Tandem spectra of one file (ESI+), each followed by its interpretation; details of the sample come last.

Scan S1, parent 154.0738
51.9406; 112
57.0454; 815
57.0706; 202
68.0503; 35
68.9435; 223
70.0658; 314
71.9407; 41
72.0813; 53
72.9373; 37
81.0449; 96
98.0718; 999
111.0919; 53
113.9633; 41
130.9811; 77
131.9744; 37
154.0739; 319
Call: By mass alone: 98.0718 C4H8N3+, 81.0449 C4H5N2+, 72.0813 C4H10N+. RT = 514 s

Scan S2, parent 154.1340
51.9407; 143
57.0455; 801 [C2H5N2+ (loss of C6H11N)]
57.0707; 238 [C4H9+ (loss of C4H7N3)]
57.9768; 35
68.9434; 202
70.0659; 313 [C4H8N+ (loss of C4H8N2)]
71.9407; 56
72.9378; 152
81.0451; 90 [C4H5N2+ (loss of C4H11N)]
85.9458; 68
90.9484; 50
98.0717; 999 [C4H8N3+ (loss of C4H8)]
102.9483; 64
103.9568; 39
109.0762; 38
113.9644; 189
116.9666; 45
117.9354; 40
118.9435; 73
119.9509; 44
121.9134; 41
130.9818; 100
131.9524; 85
131.9744; 216
140.9509; 51
149.9617; 101
149.9845; 40
Call: Likely formula C8H15N3 ([M+H]+, ion C8H16N3+). RT = 513 s

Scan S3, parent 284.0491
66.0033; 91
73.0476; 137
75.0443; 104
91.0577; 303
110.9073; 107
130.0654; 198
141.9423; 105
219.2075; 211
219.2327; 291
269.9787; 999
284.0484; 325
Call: By mass alone: 130.0654 C9H8N+, 75.0443 C3H7O2+. Often a marker: 130.0654 (indole methylene); isomers are possible. RT = 499 s

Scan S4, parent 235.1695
57.0707; 390 [C4H9+]
95.0859; 61 [C7H11+]
118.8648; 57
126.8534; 50
130.8992; 60
179.1071; 372 [C11H15O2+ (loss of C4H8)]
202.7656; 57
235.1694; 999 [precursor]
Call: [M+H]+ of C15H22O2; best candidate, uncertain: 3,5-Ditert-butyl-4-hydroxybenzaldehyde, CC(C)(C)c1cc(C=O)cc(C(C)(C)C)c1O. RT = 500 s.
Candidates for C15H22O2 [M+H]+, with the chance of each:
- 57% 3,5-Ditert-butyl-4-hydroxybenzaldehyde, CC(C)(C)c1cc(C=O)cc(C(C)(C)C)c1O
- 6% 3,5-Di-tert-butylsalicylaldehyde, CC(C)(C)c1cc(C=O)c(O)c(C(C)(C)C)c1
- 37% other

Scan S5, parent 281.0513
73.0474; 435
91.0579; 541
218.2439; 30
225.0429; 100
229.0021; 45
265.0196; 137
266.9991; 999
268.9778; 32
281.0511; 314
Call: Likely siloxane background ion. RT = 514 s

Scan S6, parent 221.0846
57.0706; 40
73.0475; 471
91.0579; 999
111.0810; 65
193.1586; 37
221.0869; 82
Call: Likely metal adduct ion. A better scan would help confirm this. RT = 500 s

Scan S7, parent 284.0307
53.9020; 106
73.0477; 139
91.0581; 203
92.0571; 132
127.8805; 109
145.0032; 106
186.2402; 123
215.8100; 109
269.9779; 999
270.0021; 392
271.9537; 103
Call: Likely inorganic or metal-containing ion. A better scan would help confirm this. RT = 510 s

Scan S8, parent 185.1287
55.0550; 49 [C4H7+]
69.0703; 98 [C5H9+]
70.0658; 53 [C4H8N+]
71.9405; 44
72.0448; 104 [C3H6NO+]
72.0814; 184 [C4H10N+]
72.9377; 149
86.0602; 43 [C4H8NO+ (loss of C5H9NO)]
86.0970; 999 [C5H12N+ (loss of C4H5NO2)]
90.9480; 63
112.1125; 152 [C7H14N+ (loss of C2H3NO2)]
113.9640; 256
114.0920; 142 [C6H12NO+ (loss of C3H5NO)]
114.9563; 72
115.9640; 45
116.9722; 137
117.9798; 218
130.0500; 68
131.9743; 197
132.9667; 73
140.1073; 237 [C8H14NO+ (loss of CH3NO)]
157.1329; 91
161.9699; 53
185.1284; 299 [precursor]
Call: Likely formula C9H16N2O2 ([M+H]+, ion C9H17N2O2+). Likely class: Carboxylic acids and derivatives. RT = 512 s.
Candidates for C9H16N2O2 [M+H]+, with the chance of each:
- 7% 3-[(2S)-Butan-2-yl]-6-methylpiperazine-2,5-dione, CCC(C)C1NC(=O)C(C)NC1=O
- 6% 3-methyl-6-(2-methylpropyl)piperazine-2,5-dione, CC(C)CC1NC(=O)C(C)NC1=O
- 87% other

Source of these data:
Sample origin: Bacillus subtilis
Treatment: untreated control
Data set: ChemProp2-Xenobiotic Metabolism
Tags: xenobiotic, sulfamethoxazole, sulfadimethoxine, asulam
